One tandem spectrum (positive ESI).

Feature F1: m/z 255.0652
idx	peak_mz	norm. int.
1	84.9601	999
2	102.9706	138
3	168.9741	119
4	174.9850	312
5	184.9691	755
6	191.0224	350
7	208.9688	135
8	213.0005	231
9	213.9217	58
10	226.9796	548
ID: Likely metal adduct ion. Retention 53 s.

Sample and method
MS platform: Q Exactive Plus
Preparation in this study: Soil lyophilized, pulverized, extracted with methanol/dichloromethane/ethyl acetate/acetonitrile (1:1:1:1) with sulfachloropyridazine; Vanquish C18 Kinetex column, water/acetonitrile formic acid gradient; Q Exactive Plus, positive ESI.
This injection: extract: methanol/dichloromethane/ethyl acetate/acetonitrile 1:1:1:1; material: backyard soil; state: OK; setting: city: Newalla; method: C18 reverse phase, positive mode, Q Exactive Plus
Project: Universtiy of Oklahoma USA soils 2019
Accession: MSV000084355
